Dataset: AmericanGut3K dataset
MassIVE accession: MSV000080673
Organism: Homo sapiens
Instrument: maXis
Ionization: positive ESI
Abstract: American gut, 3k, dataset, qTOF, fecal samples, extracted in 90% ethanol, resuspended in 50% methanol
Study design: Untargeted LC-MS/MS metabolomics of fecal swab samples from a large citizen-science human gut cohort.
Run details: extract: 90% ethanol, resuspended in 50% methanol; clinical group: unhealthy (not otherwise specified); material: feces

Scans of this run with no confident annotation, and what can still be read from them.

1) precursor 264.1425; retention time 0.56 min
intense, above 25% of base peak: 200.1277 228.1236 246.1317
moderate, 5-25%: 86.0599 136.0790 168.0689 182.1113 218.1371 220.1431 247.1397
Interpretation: The ion is C11H22NO6+. A better scan would help confirm this.

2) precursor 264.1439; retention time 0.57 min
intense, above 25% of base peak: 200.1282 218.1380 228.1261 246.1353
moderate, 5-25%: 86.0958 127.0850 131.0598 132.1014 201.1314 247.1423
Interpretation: The ion is C11H22NO6+. A better scan would help confirm this.

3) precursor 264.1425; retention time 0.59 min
intense, above 25% of base peak: 200.1278 [C10H18NO3+] 246.1322 [C11H20NO5+] 264.1401
moderate, 5-25%: 131.0552 218.1384 [C10H20NO4+] 228.1204 247.1376
faint, below 5%: 159.0761 174.9706 201.1283
Interpretation: Likely formula C11H21NO6 ([M+H]+, ion C11H22NO6+). A better scan would help confirm this. (p = 0.90).
Candidates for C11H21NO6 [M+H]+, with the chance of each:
- CC(C)CC(NCC(=O)C(O)C(O)CO)C(=O)O: 0.17
- CC(C)CC(NCC1(O)OCC(O)C1O)C(=O)O (in silico): 0.05
- not listed: 0.78

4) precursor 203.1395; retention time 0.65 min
intense, above 25% of base peak: 86.0961 [C5H12N+] 203.1408 [C9H19N2O3+ precursor]
moderate, 5-25%: 90.0920 [C4H12NO+] 102.9500 151.0194 156.1379 157.1410 163.0285 163.9393 179.0211
Interpretation: Best ion formula, uncertain: C9H19N2O3+. Likely class: Carboxylic acids and derivatives. (p = 0.79).
Candidates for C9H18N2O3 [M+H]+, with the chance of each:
- Leu-ala, CC(C)CC(N)C(=O)NC(C)C(=O)O: 0.06
- Ala-Ile, CCC(C)C(NC(=O)C(C)N)C(=O)O: 0.04
- not listed: 0.90

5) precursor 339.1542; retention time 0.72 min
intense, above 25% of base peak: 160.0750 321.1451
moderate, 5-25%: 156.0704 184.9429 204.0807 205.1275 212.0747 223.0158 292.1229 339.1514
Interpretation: Formula candidates: C16H23N2O6+ (42% of fragment height). Top candidate: [M+H]+ of C16H22N2O6. Under C16H23N2O6+: main product ions: 321.1451 C16H21N2O5+, 204.0807 C15H10N+, 160.0750 C10H10NO+.

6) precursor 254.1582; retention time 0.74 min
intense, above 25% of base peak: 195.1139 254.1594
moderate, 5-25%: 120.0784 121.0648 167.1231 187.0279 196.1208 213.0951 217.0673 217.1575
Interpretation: Fragments with one fitting formula: 121.0648 C8H9O+.

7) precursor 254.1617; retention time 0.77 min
intense, above 25% of base peak: 120.0823 195.1133 [C10H15N2O2+] 254.1609 [C11H20N5O2+ precursor]
moderate, 5-25%: 104.1078 121.0652 [C8H9O+] 149.0508 167.1176 [C9H15N2O+] 203.1048 [C11H13N3O+•] 215.0759 239.1484
Interpretation: Likely formula C11H19N5O2 ([M+H]+, ion C11H20N5O2+). A better scan would help confirm this. (p = 0.71).
Candidates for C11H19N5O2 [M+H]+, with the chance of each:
- Verpacamide A, NC(N)=NCCCC1NC(=O)C2CCCN2C1=O: 0.29
- not listed: 0.71

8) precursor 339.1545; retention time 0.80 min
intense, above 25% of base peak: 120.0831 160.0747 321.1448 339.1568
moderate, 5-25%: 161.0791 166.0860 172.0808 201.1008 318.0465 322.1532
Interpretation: No annotation.
